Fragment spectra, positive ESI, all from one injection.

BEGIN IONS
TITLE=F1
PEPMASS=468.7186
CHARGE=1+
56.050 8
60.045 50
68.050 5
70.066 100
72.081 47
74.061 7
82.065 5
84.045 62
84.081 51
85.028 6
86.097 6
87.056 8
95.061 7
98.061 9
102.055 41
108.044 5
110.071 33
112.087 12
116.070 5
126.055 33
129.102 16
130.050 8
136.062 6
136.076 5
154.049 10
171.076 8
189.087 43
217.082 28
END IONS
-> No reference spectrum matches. No confident formula. Fragments with one fitting formula: 171.076 C7H11N2O3+, 136.062 C5H6N5+, 130.050 C5H8NO3+, 116.070 C5H10NO2+, 112.087 C5H10N3+, 110.071 C5H8N3+, 102.055 C4H8NO2+, 98.061 C5H8NO+, 95.061 C5H7N2+, 87.056 C3H7N2O+, 86.097 C5H12N+, 85.028 C4H5O2+, 84.081 C5H10N+, 84.045 C4H6NO+, 82.065 C5H8N+, 74.061 C3H8NO+, 72.081 C4H10N+, 70.066 C4H8N+, 68.050 C4H6N+, 60.045 C2H6NO+, 56.050 C3H6N+. Retention 49 s.

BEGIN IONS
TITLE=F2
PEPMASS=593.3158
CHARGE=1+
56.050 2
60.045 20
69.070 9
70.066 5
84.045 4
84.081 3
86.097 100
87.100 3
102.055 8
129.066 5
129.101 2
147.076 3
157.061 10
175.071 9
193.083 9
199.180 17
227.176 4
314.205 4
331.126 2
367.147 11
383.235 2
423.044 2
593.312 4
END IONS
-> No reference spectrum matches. No confident formula. Fragments with one fitting formula: 157.061 C6H9N2O3+, 102.055 C4H8NO2+, 86.097 C5H12N+, 69.070 C5H9+, 60.045 C2H6NO+. Retention 79 s.

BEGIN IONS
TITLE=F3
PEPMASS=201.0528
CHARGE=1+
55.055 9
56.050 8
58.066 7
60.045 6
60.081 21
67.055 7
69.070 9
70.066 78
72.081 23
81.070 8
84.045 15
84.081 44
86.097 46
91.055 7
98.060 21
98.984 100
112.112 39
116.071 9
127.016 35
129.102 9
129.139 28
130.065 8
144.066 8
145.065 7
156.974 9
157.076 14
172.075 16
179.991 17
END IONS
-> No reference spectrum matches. No confident formula. Fragments with one fitting formula: 98.060 C5H8NO+, 91.055 C7H7+, 84.081 C5H10N+, 84.045 C4H6NO+, 81.070 C6H9+, 72.081 C4H10N+, 70.066 C4H8N+, 67.055 C5H7+, 60.081 C3H10N+, 60.045 C2H6NO+, 58.066 C3H8N+, 56.050 C3H6N+, 55.055 C4H7+. Retention 32 s.

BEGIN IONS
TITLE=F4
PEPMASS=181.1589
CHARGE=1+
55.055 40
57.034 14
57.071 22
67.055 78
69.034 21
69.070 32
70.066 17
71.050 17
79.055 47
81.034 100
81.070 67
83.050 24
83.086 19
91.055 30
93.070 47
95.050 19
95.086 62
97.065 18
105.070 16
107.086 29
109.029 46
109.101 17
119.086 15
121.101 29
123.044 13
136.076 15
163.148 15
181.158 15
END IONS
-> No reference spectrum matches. No confident formula. Losses from the precursor: H2O to 163.148. Fragments with one fitting formula: 163.148 C12H19+, 121.101 C9H13+, 109.101 C8H13+, 107.086 C8H11+, 97.065 C6H9O+, 95.086 C7H11+, 95.050 C6H7O+, 93.070 C7H9+, 83.086 C6H11+, 83.050 C5H7O+, 81.070 C6H9+, 81.034 C5H5O+, 79.055 C6H7+, 71.050 C4H7O+, 69.070 C5H9+, 69.034 C4H5O+, 67.055 C5H7+, 57.071 C4H9+, 57.034 C3H5O+, 55.055 C4H7+. Retention 7 s.

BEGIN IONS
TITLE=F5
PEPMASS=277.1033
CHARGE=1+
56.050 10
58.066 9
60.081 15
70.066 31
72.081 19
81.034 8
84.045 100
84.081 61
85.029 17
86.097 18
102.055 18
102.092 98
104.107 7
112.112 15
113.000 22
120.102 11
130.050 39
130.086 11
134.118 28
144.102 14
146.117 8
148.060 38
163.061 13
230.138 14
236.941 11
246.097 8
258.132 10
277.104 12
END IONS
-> Tentatively .gamma.-Glutamyl-L-glutamic Acid, NC(CCC(=O)NC(CCC(=O)O)C(=O)O)C(=O)O or a related isomer (C10H16N2O7, [M+H]+). Retention 23 s.
Fragment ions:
- 277.104 precursor
- 163.061 C6H11O5+
- 148.060 C5H10NO4+
- 146.117 C7H16NO2+
- 144.102 C7H14NO2+
- 130.086 C6H12NO2+
- 130.050 C5H8NO3+
- 120.102 C5H14NO2+
- 112.112 C7H14N+
- 104.107 C5H14NO+
- 102.092 C5H12NO+
- 102.055 C4H8NO2+
- 86.097 C5H12N+
- 85.029 C4H5O2+
- 84.081 C5H10N+
- 84.045 C4H6NO+
- 81.034 C5H5O+
- 72.081 C4H10N+
- 70.066 C4H8N+
- 60.081 C3H10N+
- 58.066 C3H8N+
- 56.050 C3H6N+
Candidates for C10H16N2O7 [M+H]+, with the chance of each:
- .gamma.-Glutamyl-L-glutamic Acid, NC(CCC(=O)NC(CCC(=O)O)C(=O)O)C(=O)O 44%
- Glu-glu, NC(CCC(=O)O)C(=O)NC(CCC(=O)O)C(=O)O 11%
- something else 45%

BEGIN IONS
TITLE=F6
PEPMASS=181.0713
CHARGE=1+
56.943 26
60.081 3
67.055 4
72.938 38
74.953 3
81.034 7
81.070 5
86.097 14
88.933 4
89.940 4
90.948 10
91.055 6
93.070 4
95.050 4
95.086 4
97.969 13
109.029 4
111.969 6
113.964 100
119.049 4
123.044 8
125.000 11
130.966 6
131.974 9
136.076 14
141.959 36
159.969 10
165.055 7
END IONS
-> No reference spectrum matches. No confident formula. Retention 63 s.

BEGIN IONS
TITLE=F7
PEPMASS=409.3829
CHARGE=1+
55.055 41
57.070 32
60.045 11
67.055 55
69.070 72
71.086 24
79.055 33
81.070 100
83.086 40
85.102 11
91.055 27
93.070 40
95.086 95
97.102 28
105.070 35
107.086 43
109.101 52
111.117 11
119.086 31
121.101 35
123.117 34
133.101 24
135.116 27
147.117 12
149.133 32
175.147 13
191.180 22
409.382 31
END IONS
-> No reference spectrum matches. No confident formula. Fragments with one fitting formula: 149.133 C11H17+, 147.117 C11H15+, 133.101 C10H13+, 123.117 C9H15+, 121.101 C9H13+, 119.086 C9H11+, 111.117 C8H15+, 109.101 C8H13+, 107.086 C8H11+, 105.070 C8H9+, 97.102 C7H13+, 95.086 C7H11+, 93.070 C7H9+, 91.055 C7H7+, 85.102 C6H13+, 83.086 C6H11+, 81.070 C6H9+, 79.055 C6H7+, 71.086 C5H11+, 69.070 C5H9+, 67.055 C5H7+, 60.045 C2H6NO+, 57.070 C4H9+, 55.055 C4H7+. Retention 10 s.

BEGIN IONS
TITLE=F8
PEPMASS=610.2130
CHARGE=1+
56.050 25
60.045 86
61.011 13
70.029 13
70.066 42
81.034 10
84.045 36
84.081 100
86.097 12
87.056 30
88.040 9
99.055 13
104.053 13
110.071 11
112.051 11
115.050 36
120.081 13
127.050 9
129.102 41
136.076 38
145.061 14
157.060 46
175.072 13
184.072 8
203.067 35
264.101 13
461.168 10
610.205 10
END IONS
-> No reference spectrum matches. No confident formula. Fragments with one fitting formula: 145.061 C5H9N2O3+, 136.076 C8H10NO+, 129.102 C6H13N2O+, 127.050 C5H7N2O2+, 120.081 C8H10N+, 115.050 C4H7N2O2+, 112.051 C4H6N3O+, 110.071 C5H8N3+, 99.055 C4H7N2O+, 88.040 C3H6NO2+, 87.056 C3H7N2O+, 86.097 C5H12N+, 84.081 C5H10N+, 84.045 C4H6NO+, 81.034 C5H5O+, 70.066 C4H8N+, 70.029 C3H4NO+, 60.045 C2H6NO+, 56.050 C3H6N+. Retention 34 s.

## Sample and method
Species: Mus musculus
MS platform: Q Exactive Plus
Material: large intestine tissue
Health: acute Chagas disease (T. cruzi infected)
Time: 10 days of treatment
Intestine segment position: C
Treatment: carnitine
Data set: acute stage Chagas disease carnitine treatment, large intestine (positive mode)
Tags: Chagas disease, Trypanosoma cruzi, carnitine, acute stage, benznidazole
